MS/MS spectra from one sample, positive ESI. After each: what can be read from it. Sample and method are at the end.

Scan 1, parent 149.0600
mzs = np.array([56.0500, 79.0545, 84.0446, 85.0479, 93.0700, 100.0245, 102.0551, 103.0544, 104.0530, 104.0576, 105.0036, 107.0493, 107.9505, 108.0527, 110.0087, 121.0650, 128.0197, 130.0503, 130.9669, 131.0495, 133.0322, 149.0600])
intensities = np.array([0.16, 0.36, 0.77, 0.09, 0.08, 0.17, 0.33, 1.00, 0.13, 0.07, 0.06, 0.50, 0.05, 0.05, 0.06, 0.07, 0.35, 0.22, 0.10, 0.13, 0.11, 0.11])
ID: C9H9O2+; most likely C9H8O2 as [M+H]+. No structure assigned. Eluted at 0.5 min.

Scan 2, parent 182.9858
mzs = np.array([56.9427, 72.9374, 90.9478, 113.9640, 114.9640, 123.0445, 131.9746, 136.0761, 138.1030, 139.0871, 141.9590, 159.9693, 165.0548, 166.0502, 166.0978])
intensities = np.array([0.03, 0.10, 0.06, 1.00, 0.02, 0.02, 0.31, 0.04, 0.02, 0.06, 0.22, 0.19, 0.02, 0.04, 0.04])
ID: Reads as inorganic or metal-containing ion. Eluted at 0.5 min.

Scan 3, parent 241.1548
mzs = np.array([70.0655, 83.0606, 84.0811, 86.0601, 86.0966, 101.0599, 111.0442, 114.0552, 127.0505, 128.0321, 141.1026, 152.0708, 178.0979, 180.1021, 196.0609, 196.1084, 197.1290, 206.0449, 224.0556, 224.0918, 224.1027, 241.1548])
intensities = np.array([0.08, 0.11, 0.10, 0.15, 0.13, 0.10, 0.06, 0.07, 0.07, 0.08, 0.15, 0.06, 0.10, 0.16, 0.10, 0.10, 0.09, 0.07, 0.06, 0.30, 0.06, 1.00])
assignment = ["C4H8N+ (C8H13NO3 lost)", "C4H7N2+ (C8H14O3 lost)", "C5H10N+ (C7H11NO3 lost)", "C4H8NO+ (C8H13NO2 lost)", "C5H12N+ (C7H9NO3 lost)", "C5H9O2+ (C7H12N2O lost)", "C6H7O2+ (C6H14N2O lost)", "C5H8NO2+ (C7H13NO lost)", "C5H7N2O2+ (C7H14O lost)", "", "C7H13N2O+ (C5H8O2 lost)", "C8H10NO2+ (C4H11NO lost)", "", "C10H14NO2+ (C2H7NO lost)", "", "", "C10H17N2O2+ (C2H4O lost)", "", "", "", "", "C12H21N2O3+ precursor"]
ID: The ion is C12H21N2O3+. This scan alone may not settle the call. Eluted at 0.5 min.

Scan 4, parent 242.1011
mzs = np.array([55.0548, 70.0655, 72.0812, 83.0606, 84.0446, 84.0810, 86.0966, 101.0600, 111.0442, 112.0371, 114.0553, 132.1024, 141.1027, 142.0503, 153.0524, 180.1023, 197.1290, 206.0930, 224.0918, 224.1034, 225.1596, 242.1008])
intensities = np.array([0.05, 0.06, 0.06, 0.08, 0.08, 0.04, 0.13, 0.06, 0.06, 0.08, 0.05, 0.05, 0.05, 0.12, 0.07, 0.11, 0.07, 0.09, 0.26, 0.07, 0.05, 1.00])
assignment = ["C4H7+ (C5H10NNaO5 lost)", "C4H8N+ (C5H9NaO5 lost)", "C4H10N+ (C5H7NaO5 lost)", "", "C4H6NO+ (C5H11NaO4 lost)", "C5H10N+ (C4H7NaO5 lost)", "C5H12N+ (C4H5NaO5 lost)", "C5H9O2+ (C4H8NNaO3 lost)", "C6H7O2+ (C3H10NNaO3 lost)", "C3H7NNaO2+ (C6H10O3 lost)", "C5H8NO2+ (C4H9NaO3 lost)", "C6H14NO2+ (C3H3NaO3 lost)", "", "C6H8NO3+ (C3H9NaO2 lost)", "C6H10NaO3+ (C3H7NO2 lost)", "", "", "", "", "", "", "C9H17NNaO5+ precursor"]
ID: C9H17NNaO5+; most likely C9H17NO5 as [M+Na]+. No structure assigned. Eluted at 0.6 min.
Possible structures for C9H17NO5 [M+Na]+ (probability): pantothenic acid, CC(C)(CO)C(O)C(=O)NCCC(=O)O, p=27%; other, p=73%

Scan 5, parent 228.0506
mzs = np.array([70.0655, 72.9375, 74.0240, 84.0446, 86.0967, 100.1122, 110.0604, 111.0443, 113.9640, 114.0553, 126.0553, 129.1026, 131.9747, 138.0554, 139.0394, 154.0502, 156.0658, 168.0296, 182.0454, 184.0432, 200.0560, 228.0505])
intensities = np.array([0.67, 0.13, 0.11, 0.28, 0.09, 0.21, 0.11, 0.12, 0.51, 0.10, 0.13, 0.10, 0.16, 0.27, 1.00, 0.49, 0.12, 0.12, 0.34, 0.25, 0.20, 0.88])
assignment = ["", "", "C2H4NO2+ (C7H6O4 lost)", "C4H6NO+ (C5H4O5 lost)", "", "", "C6H8NO+ (C3H2O5 lost)", "C6H7O2+ (C3H3NO4 lost)", "", "C5H8NO2+ (C4H2O4 lost)", "C6H8NO2+ (C3H2O4 lost)", "", "", "C7H8NO2+ (C2H2O4 lost)", "C7H7O3+ (C2H3NO3 lost)", "C7H8NO3+ (C2H2O3 lost)", "C7H10NO3+ (C2O3 lost)", "C7H6NO4+ (C2H4O2 lost)", "C8H8NO4+ (CH2O2 lost)", "", "C8H10NO5+ (CO lost)", "C9H10NO6+ precursor"]
ID: C9H10NO6+; most likely C9H9NO6 as [M+H]+. No structure assigned. Eluted at 0.6 min.

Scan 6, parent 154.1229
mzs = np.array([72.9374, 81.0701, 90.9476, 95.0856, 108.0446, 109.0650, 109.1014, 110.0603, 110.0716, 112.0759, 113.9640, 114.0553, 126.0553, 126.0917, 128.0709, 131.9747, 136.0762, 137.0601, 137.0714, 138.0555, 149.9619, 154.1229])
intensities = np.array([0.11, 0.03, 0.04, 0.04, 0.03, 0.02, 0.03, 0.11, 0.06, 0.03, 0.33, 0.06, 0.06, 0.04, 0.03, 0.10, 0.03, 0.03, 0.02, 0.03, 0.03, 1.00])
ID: Best ion formula, uncertain: C9H16NO+. This scan alone may not settle the call. Eluted at 0.6 min.

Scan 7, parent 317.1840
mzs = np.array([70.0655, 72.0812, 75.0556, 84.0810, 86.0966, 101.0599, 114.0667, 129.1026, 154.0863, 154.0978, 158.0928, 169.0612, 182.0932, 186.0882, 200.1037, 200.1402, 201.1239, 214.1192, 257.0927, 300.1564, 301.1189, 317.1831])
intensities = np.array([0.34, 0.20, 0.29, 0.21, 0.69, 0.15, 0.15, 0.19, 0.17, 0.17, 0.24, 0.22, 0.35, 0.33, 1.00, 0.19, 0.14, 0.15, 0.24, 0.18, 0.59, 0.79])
assignment = ["C4H8N+", "C4H10N+", "C2H7N2O+", "C5H10N+", "C5H12N+", "C5H9O2+", "C4H8N3O+", "C6H13N2O+ (C7H12N2O4 lost)", "C8H12NO2+ (C5H13N3O3 lost)", "C7H12N3O+ (C6H13NO4 lost)", "C6H12N3O2+ (C7H13NO3 lost)", "C7H9N2O3+ (C6H16N2O2 lost)", "C8H12N3O2+ (C5H13NO3 lost)", "C7H12N3O3+ (C6H13NO2 lost)", "C8H14N3O3+ (C5H11NO2 lost)", "C9H18N3O2+ (C4H7NO3 lost)", "C9H17N2O3+ (C4H8N2O2 lost)", "C9H16N3O3+ (C4H9NO2 lost)", "", "C13H22N3O5+ (NH3 lost)", "", "C13H25N4O5+ precursor"]
ID: C13H25N4O5+; most likely C13H24N4O5 as [M+H]+. No structure assigned. Eluted at 0.6 min.

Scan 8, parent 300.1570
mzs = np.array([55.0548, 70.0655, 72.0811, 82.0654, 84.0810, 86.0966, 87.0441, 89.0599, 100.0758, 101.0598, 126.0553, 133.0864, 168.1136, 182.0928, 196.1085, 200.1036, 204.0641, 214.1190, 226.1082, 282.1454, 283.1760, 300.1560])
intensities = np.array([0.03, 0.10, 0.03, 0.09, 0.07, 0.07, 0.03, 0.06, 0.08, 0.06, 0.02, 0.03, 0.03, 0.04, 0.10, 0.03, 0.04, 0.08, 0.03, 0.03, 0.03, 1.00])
assignment = ["C4H7+", "C4H8N+", "C4H10N+", "C5H8N+", "C5H10N+", "C5H12N+", "C4H7O2+", "C4H9O2+", "C5H10NO+", "C5H9O2+ (C8H13N3O3 lost)", "C6H8NO2+ (C7H14N2O3 lost)", "C6H13O3+ (C7H9N3O2 lost)", "C8H14N3O+ (C5H8O4 lost)", "C8H12N3O2+ (C5H10O3 lost)", "C9H14N3O2+ (C4H8O3 lost)", "C8H14N3O3+ (C5H8O2 lost)", "", "C9H16N3O3+ (C4H6O2 lost)", "C11H16NO4+ (C2H6N2O lost)", "C13H20N3O4+ (H2O lost)", "", "C13H22N3O5+ precursor"]
ID: Best ion formula, uncertain: C13H22N3O5+. This scan alone may not settle the call. Eluted at 0.6 min.

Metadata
Sample origin: Homo sapiens
Instrument: Q Exactive
Preparation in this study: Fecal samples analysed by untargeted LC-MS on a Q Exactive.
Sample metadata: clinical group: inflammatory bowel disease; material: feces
Project: IBD Stool Samples Metabolomics
MassIVE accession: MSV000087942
